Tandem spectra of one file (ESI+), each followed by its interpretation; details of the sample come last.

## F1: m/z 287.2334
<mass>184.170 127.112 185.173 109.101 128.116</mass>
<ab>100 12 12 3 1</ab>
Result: Likely carboxymethyl-dimethyl-[3-(octanoylamino)propyl]azanium, CCCCCCCC(=O)NCCC[N+](C)(C)CC(=O)[O-] (C15H30N2O3, [M+H]+). Estimated probability 0.82. Retention time: 4.0 min.
Chance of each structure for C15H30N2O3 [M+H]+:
  carboxymethyl-dimethyl-[3-(octanoylamino)propyl]azanium, CCCCCCCC(=O)NCCC[N+](C)(C)CC(=O)[O-] (82%)
  something else (18%)
Annotated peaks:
  184.170 C11H22NO+ from *CCCNC(=O)CCCCCCC
  127.112 C8H15O+ from *C(=O)CCCCCCC

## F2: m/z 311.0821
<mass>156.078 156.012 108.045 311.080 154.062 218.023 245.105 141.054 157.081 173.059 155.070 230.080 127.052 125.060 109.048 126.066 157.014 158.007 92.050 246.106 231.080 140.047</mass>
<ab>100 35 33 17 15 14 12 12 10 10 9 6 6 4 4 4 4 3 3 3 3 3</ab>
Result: Likely Sulfadimethoxine, COc1cc(NS(=O)(=O)c2ccc(N)cc2)nc(OC)n1 (C12H14N4O4S, [M+H]+). Likely class: Benzene and substituted derivatives. Estimated probability 0.78. Retention time: 4.3 min.
Chance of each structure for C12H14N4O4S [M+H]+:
  Sulfadimethoxine, COc1cc(NS(=O)(=O)c2ccc(N)cc2)nc(OC)n1 (78%)
  sulphamoprine, COc1cc(OC)nc(NS(=O)(=O)c2ccc(N)cc2)n1 (9%)
  Sulfadoxine, COc1ncnc(NS(=O)(=O)c2ccc(N)cc2)c1OC (5%)
  something else (8%)
Annotated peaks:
  311.080 C12H15N4O4S+ (precursor)
  245.105 C12H13N4O2+ (H2O2S lost)
  218.023 C6H8N3O4S+ from *S(=O)(=O)Nc1cc(OC)nc(OC)n1
  156.078 C6H10N3O2+ from *Nc1cc(OC)nc(OC)n1
  156.012 C6H6NO2S+ from *S(=O)(=O)c1ccc(N)cc1
  155.070 C8H11O3+
  141.054 C7H9O3+
  127.052 C5H7N2O2+
  126.066 C5H8N3O+
  125.060 C7H9O2+
  108.045 C6H6NO+

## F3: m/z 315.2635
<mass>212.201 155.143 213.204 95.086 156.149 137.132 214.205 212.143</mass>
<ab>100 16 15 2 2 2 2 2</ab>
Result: [M+H]+ of C17H34N2O3; best candidate, uncertain: 2-[3-(decanoylamino)propyl-dimethylazaniumyl]acetate, CCCCCCCCCC(=O)NCCC[N+](C)(C)CC(=O)[O-]. Estimated probability 0.54. Retention time: 5.0 min.
Chance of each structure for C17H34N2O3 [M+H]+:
  2-[3-(decanoylamino)propyl-dimethylazaniumyl]acetate, CCCCCCCCCC(=O)NCCC[N+](C)(C)CC(=O)[O-] (54%)
  something else (46%)
Annotated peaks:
  212.201 C13H26NO+
  155.143 C10H19O+

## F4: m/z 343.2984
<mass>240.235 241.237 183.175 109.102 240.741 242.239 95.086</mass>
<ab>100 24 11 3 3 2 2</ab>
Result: Ion formula probably C19H39N2O3+. Another ion of the same compound would help confirm this. Much of the strong signal is not assigned to this ion. Retention time: 5.9 min.

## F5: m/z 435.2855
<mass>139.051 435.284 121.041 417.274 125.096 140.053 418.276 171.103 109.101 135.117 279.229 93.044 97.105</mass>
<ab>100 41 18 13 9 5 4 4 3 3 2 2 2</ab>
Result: Likely formula C24H38N2O5 ([M+H]+, ion C24H39N2O5+). Estimated probability 0.83. Retention time: 6.0 min.
Chance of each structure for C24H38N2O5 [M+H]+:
  O=C(O)CCCCCCCCCCCCCCCCC(=O)Nc1ncccc1C(=O)O (in silico) (11%)
  something else (89%)
Annotated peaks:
  435.284 C24H39N2O5+ (precursor)
  417.274 C24H37N2O4+ (H2O lost)
  139.051 C6H7N2O2+
  125.096 C8H13O+
  121.041 C6H5N2O+

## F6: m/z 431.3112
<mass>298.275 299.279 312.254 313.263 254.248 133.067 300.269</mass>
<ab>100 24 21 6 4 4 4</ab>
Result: [M+H]+ of C22H42N2O6; a weak lead is CCCCCCCCCCCCCC(=O)N(CCO)CCN(CC(=O)O)CC(=O)O or something close to it. Likely class: Carboxylic acids and derivatives. Estimated probability 0.67. Retention time: 6.5 min.
Chance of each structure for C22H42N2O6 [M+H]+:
  CCCCCCCCCCCCCC(=O)N(CCO)CCN(CC(=O)O)CC(=O)O (67%)
  something else (33%)
Annotated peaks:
  313.263 C21H33N2+
  312.254 C18H34NO3+
  298.275 C18H36NO2+
  254.248 C16H32NO+

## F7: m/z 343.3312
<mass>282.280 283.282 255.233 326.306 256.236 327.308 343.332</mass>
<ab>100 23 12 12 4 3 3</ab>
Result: Likely formula C20H42N2O2 ([M+H]+, ion C20H43N2O2+). Estimated probability 0.99. Retention time: 7.1 min.
Chance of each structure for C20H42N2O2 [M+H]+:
  N-[2-(2-hydroxyethylamino)ethyl]hexadecanamide, CCCCCCCCCCCCCCCC(=O)NCCNCCO (30%)
  CCCCCCCCCCCCCCCC(=O)N(CCN)CCO (in silico) (9%)
  something else (61%)
Annotated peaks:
  343.332 C20H43N2O2+ (precursor)
  326.306 C20H40NO2+ (NH3 lost)
  282.280 C18H36NO+ (C2H7NO lost)
  255.233 C16H31O2+ (C4H12N2 lost)

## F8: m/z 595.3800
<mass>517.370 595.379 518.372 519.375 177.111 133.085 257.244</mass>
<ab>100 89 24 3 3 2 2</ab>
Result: Ion formula probably C33H55O9+. A better scan would help confirm this. Retention time: 8.2 min.

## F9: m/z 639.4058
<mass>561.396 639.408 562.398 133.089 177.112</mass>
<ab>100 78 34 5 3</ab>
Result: Ion formula probably C33H60NaO10+. A better scan would help confirm this. Retention time: 8.2 min.

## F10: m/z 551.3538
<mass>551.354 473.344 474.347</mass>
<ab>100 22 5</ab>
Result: Ion formula probably C29H52NaO8+. Retention time: 8.2 min.

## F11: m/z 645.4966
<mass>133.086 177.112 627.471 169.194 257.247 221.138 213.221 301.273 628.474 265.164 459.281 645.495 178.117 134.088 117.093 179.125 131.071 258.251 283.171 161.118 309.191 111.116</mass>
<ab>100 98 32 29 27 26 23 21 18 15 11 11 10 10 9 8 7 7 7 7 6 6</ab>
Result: Precursor loses NH3 to 628.474. Fragments with one fitting formula: 169.194 C12H25+, 111.116 C8H15+. Formula candidates: C34H69N4O5S+, score 0.27. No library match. Retention time: 8.4 min.

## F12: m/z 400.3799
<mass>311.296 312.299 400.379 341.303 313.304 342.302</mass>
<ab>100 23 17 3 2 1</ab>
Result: [M]+ of C24H50NO3; a weak lead is 2-hydroxyethyl-dimethyl-(2-octadecanoyloxyethyl)azanium, CCCCCCCCCCCCCCCCCC(=O)OCC[N+](C)(C)CCO or something close to it. Estimated probability 0.59. Retention time: 8.5 min.
Chance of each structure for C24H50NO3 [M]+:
  2-hydroxyethyl-dimethyl-(2-octadecanoyloxyethyl)azanium, CCCCCCCCCCCCCCCCCC(=O)OCC[N+](C)(C)CCO (59%)
  something else (41%)
Annotated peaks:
  400.379 C24H50NO3+ (precursor)
  311.296 C20H39O2+ (C4H11NO lost)

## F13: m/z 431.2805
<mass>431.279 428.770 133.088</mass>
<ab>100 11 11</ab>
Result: The ion is C26H39O5+. A better scan would help confirm this. Retention time: 8.7 min.

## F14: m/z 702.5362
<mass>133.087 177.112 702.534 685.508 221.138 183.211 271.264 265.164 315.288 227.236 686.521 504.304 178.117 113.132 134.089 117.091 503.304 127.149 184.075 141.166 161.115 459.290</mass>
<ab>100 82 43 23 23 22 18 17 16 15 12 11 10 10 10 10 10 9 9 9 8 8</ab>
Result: [M+NH4]+ of C35H72O12; a weak lead is CCCCCCCCCCCCCOCCOCCOCCOCCOCCOCCOCCOCCOCCOCCOCCO or something close to it. Likely class: Organooxygen compounds. Estimated probability 0.51. Retention time: 8.8 min.
Chance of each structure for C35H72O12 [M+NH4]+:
  CCCCCCCCCCCCCOCCOCCOCCOCCOCCOCCOCCOCCOCCOCCOCCO (41%)
  CC(C)CCCCCCCCCCOCCOCCOCCOCCOCCOCCOCCOCCOCCOCCOCCO (7%)
  something else (52%)
Annotated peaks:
  702.534 C35H76NO12+ (precursor)
  685.508 C35H73O12+ (NH3 lost)
  504.304 C21H46NO12+
  503.304 C22H47O12+
  315.288 C19H39O3+
  271.264 C17H35O2+
  265.164 C12H25O6+
  227.236 C15H31O+
  221.138 C10H21O5+
  184.075 C12H10NO+
  183.211 C13H27+
  161.115 C8H17O3+
  127.149 C9H19+
  117.091 C6H13O2+
  113.132 C8H17+

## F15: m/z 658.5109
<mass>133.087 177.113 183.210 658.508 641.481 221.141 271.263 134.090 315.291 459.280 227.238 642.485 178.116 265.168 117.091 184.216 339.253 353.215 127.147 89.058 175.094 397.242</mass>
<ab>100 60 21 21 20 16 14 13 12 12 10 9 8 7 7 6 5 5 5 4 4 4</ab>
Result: [M+NH4]+ of C33H68O11; a weak lead is C13-Alcohol-10-ethoxylate, CCCCCCCCCCCCCOCCOCCOCCOCCOCCOCCOCCOCCOCCOCCO or something close to it. Likely class: Organooxygen compounds. Estimated probability 0.52. Retention time: 8.9 min.
Chance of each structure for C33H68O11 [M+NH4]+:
  C13-Alcohol-10-ethoxylate, CCCCCCCCCCCCCOCCOCCOCCOCCOCCOCCOCCOCCOCCOCCO (41%)
  CC(C)CCCCCCCCCCOCCOCCOCCOCCOCCOCCOCCOCCOCCOCCO (4%)
  something else (55%)
Annotated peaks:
  658.508 C33H72NO11+ (precursor)
  641.481 C33H69O11+ (NH3 lost)
  459.280 C20H43O11+
  339.253 C20H35O4+
  315.291 C19H39O3+
  271.263 C17H35O2+
  227.238 C15H31O+
  183.210 C13H27+
  127.147 C9H19+
  117.091 C6H13O2+
  89.058 C4H9O2+

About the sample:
Source given for the study: Homo sapiens
Instrument: maXis
Preparation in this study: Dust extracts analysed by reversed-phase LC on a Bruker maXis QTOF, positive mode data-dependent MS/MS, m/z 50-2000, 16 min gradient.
Health: asthma
Material: child mattress dust
Study: Mattress Dust
Accession: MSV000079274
